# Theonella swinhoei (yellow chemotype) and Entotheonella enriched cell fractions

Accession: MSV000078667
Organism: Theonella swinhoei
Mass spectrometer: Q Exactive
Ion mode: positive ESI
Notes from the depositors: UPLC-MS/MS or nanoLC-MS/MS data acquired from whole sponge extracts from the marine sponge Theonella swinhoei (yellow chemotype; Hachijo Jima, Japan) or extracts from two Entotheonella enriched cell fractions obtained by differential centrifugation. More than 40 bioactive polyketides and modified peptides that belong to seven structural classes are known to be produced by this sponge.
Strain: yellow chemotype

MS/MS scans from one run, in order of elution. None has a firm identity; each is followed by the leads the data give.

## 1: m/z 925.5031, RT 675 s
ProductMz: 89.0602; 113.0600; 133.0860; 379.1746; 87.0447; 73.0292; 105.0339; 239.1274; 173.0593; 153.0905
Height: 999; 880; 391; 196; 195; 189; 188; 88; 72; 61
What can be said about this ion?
Small ions: 89.0602 C4H9O2+, 87.0447 C4H7O2+, 73.0292 C3H5O2+. Possible markers: 89.0602 (polyethylene glycol unit). Formula: undetermined. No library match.

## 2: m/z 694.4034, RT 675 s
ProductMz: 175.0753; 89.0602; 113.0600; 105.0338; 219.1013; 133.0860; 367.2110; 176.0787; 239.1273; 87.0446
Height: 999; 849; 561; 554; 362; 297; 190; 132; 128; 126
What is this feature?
Small ions: 89.0602 C4H9O2+, 87.0446 C4H7O2+. Possible markers: 89.0602 (polyethylene glycol unit). Formula: undetermined. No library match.

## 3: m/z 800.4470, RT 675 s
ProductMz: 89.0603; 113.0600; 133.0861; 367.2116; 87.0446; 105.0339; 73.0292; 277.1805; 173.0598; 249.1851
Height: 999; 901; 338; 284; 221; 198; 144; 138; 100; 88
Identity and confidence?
Small ions: 89.0603 C4H9O2+, 87.0446 C4H7O2+, 73.0292 C3H5O2+. Possible markers: 89.0603 (polyethylene glycol unit). Formula: undetermined. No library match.

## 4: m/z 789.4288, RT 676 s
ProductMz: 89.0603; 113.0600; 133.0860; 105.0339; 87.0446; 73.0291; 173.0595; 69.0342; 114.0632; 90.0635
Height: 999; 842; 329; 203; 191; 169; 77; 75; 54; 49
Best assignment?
Small ions: 89.0603 C4H9O2+, 87.0446 C4H7O2+, 73.0291 C3H5O2+. Possible markers: 89.0603 (polyethylene glycol unit). Formula: undetermined. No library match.

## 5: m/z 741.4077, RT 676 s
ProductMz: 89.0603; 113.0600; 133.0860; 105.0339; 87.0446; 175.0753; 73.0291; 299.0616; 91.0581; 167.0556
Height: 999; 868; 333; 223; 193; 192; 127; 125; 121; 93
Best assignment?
Small ions: 89.0603 C4H9O2+, 87.0446 C4H7O2+, 73.0291 C3H5O2+. Possible markers: 89.0603 (polyethylene glycol unit). Tentative formulas, best first: C38H61O14+ (score 0.26, explains 86%). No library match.

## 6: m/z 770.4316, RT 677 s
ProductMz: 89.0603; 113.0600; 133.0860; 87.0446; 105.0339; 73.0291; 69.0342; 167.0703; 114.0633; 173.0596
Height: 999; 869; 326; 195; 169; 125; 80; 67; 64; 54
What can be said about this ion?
Small ions: 89.0603 C4H9O2+, 87.0446 C4H7O2+, 73.0291 C3H5O2+. Possible markers: 89.0603 (polyethylene glycol unit). Formula: undetermined. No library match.

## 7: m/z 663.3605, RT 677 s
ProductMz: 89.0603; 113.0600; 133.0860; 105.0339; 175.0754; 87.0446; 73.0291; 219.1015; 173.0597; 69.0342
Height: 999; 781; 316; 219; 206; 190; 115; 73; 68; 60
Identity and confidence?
Small ions: 89.0603 C4H9O2+, 87.0446 C4H7O2+, 73.0291 C3H5O2+. Possible markers: 89.0603 (polyethylene glycol unit). Tentative formulas, best first: C32H55O14+ (score 0.13, explains 94%). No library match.

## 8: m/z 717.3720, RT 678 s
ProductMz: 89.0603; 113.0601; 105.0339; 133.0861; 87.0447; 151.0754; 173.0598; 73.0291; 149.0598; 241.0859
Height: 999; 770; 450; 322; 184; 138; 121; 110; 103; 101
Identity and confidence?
Small ions: 89.0603 C4H9O2+, 87.0447 C4H7O2+, 73.0291 C3H5O2+. Possible markers: 89.0603 (polyethylene glycol unit). Tentative formulas, best first: C35H57O15+ (score 0.12, explains 97%). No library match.

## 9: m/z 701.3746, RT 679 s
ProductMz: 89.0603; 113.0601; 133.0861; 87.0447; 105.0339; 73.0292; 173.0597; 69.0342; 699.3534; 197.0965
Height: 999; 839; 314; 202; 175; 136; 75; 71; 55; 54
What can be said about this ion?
Small ions: 89.0603 C4H9O2+, 87.0447 C4H7O2+, 73.0292 C3H5O2+. Possible markers: 89.0603 (polyethylene glycol unit). Tentative formulas, best first: C35H57O14+ (score 0.24, explains 90%). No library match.

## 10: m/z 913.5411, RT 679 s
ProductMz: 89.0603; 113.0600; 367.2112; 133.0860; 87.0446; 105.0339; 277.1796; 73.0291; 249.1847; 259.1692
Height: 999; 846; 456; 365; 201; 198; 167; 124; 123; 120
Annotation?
Small ions: 89.0603 C4H9O2+, 87.0446 C4H7O2+, 73.0291 C3H5O2+. Possible markers: 89.0603 (polyethylene glycol unit). Formula: undetermined. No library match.

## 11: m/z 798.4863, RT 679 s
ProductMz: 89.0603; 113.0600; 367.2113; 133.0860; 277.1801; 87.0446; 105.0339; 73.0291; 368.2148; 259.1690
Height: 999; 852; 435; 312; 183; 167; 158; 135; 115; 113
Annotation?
Small ions: 89.0603 C4H9O2+, 87.0446 C4H7O2+, 73.0291 C3H5O2+. Possible markers: 89.0603 (polyethylene glycol unit). Formula: undetermined. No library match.

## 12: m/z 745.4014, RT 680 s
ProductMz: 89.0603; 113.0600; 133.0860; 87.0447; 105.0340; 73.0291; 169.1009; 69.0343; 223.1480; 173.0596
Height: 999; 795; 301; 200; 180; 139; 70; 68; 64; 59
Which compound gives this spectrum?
Small ions: 89.0603 C4H9O2+, 87.0447 C4H7O2+, 73.0291 C3H5O2+. Possible markers: 89.0603 (polyethylene glycol unit). Tentative formulas, best first: C37H61O15+ (score 0.18, explains 90%); C34H65O15S+ (score 0.14, explains 94%). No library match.

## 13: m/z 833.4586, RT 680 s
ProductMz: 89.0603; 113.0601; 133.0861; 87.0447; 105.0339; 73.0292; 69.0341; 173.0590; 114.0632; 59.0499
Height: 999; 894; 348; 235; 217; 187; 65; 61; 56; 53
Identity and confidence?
Small ions: 89.0603 C4H9O2+, 87.0447 C4H7O2+, 73.0292 C3H5O2+, 59.0499 C3H7O+. Possible markers: 89.0603 (polyethylene glycol unit). Formula: undetermined. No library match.

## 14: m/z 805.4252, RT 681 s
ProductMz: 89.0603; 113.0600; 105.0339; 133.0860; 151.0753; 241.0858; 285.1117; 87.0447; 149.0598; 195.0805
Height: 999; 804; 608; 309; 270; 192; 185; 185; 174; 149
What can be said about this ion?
Small ions: 89.0603 C4H9O2+, 87.0447 C4H7O2+. Possible markers: 89.0603 (polyethylene glycol unit). Formula: undetermined. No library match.

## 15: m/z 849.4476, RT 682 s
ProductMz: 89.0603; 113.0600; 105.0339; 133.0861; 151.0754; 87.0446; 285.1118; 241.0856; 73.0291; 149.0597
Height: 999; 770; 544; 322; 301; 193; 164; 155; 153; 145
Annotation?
Small ions: 89.0603 C4H9O2+, 87.0446 C4H7O2+, 73.0291 C3H5O2+. Possible markers: 89.0603 (polyethylene glycol unit). Formula: undetermined. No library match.

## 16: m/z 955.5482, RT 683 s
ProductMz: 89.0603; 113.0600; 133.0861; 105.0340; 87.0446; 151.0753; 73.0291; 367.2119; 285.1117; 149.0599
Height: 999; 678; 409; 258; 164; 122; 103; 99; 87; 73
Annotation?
Small ions: 89.0603 C4H9O2+, 87.0446 C4H7O2+, 73.0291 C3H5O2+. Possible markers: 89.0603 (polyethylene glycol unit). Formula: undetermined. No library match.

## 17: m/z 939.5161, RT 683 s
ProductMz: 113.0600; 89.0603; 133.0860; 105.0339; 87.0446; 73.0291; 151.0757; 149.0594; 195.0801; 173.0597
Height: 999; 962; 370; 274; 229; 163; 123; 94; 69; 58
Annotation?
Small ions: 89.0603 C4H9O2+, 87.0446 C4H7O2+, 73.0291 C3H5O2+. Possible markers: 89.0603 (polyethylene glycol unit). Formula: undetermined. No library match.

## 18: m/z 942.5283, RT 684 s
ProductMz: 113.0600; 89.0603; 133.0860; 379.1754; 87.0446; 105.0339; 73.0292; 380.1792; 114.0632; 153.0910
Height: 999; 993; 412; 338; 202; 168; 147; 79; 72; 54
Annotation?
Small ions: 89.0603 C4H9O2+, 87.0446 C4H7O2+, 73.0292 C3H5O2+. Possible markers: 89.0603 (polyethylene glycol unit). Formula: undetermined. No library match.

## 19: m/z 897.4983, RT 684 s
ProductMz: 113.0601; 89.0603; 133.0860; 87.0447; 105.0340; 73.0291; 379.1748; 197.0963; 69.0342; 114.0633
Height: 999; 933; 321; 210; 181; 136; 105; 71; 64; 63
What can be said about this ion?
Small ions: 89.0603 C4H9O2+, 87.0447 C4H7O2+, 73.0291 C3H5O2+. Possible markers: 89.0603 (polyethylene glycol unit). Formula: undetermined. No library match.

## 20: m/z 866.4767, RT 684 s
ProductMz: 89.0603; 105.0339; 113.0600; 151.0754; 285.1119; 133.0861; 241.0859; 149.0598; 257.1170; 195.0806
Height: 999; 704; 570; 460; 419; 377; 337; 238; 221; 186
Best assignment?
Small ions: 89.0603 C4H9O2+. Possible markers: 89.0603 (polyethylene glycol unit). Formula: undetermined. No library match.

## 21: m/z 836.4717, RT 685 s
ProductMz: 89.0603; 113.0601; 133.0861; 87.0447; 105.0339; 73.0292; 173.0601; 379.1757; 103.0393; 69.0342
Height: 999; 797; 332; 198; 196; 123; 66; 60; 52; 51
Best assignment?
Small ions: 103.0393 C4H7O3+, 89.0603 C4H9O2+, 87.0447 C4H7O2+, 73.0292 C3H5O2+. Possible markers: 89.0603 (polyethylene glycol unit). Formula: undetermined. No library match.

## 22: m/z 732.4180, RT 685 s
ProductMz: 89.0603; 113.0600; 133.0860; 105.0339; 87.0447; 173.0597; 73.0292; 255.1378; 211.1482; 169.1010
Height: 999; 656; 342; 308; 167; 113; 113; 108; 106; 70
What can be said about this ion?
Small ions: 89.0603 C4H9O2+, 87.0447 C4H7O2+, 73.0292 C3H5O2+. Possible markers: 89.0603 (polyethylene glycol unit). Tentative formulas, best first: C36H62NO14+ (score 0.13, explains 100%). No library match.

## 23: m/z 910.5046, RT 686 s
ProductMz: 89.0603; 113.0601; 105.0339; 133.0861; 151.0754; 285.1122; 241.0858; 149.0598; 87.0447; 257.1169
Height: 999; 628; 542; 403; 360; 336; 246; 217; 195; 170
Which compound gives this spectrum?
Small ions: 89.0603 C4H9O2+, 87.0447 C4H7O2+. Possible markers: 89.0603 (polyethylene glycol unit). Formula: undetermined. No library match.

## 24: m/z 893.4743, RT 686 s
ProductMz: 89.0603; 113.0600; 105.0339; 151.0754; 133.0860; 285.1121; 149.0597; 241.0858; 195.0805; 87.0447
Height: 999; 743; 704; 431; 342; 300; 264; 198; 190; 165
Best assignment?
Small ions: 89.0603 C4H9O2+, 87.0447 C4H7O2+. Possible markers: 89.0603 (polyethylene glycol unit). Formula: undetermined. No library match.

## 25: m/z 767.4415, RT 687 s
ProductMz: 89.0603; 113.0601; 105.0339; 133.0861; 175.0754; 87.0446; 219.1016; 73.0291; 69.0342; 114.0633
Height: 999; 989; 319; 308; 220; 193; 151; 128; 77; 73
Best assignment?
Small ions: 89.0603 C4H9O2+, 87.0446 C4H7O2+, 73.0291 C3H5O2+. Possible markers: 89.0603 (polyethylene glycol unit). Formula: undetermined. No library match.

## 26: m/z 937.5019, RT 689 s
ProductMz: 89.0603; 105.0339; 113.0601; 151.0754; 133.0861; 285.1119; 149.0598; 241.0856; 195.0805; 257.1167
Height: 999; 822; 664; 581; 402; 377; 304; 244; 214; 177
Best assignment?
Small ions: 89.0603 C4H9O2+. Possible markers: 89.0603 (polyethylene glycol unit). Formula: undetermined. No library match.

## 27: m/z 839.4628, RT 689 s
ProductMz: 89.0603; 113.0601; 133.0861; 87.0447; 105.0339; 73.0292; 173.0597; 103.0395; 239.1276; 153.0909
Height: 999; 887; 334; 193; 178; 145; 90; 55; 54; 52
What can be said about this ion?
Small ions: 89.0603 C4H9O2+, 87.0447 C4H7O2+, 73.0292 C3H5O2+. Possible markers: 89.0603 (polyethylene glycol unit). Formula: undetermined. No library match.

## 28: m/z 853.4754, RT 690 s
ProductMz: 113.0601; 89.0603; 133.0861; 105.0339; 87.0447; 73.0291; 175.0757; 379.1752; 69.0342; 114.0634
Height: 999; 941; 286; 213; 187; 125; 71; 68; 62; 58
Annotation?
Small ions: 89.0603 C4H9O2+, 87.0447 C4H7O2+, 73.0291 C3H5O2+. Possible markers: 89.0603 (polyethylene glycol unit). Formula: undetermined. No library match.

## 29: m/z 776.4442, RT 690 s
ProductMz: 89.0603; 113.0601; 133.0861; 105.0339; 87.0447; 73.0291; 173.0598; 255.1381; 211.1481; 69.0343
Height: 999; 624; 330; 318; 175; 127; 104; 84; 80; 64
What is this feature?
Small ions: 89.0603 C4H9O2+, 87.0447 C4H7O2+, 73.0291 C3H5O2+. Possible markers: 89.0603 (polyethylene glycol unit). Formula: undetermined. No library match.

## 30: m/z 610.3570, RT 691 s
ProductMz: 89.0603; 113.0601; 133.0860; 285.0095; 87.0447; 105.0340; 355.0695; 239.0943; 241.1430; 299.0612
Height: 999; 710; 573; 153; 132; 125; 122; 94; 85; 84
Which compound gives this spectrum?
Small ions: 89.0603 C4H9O2+, 87.0447 C4H7O2+. Possible markers: 89.0603 (polyethylene glycol unit). Tentative formulas, best first: C32H52NO10+ (score 0.17, explains 88%). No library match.
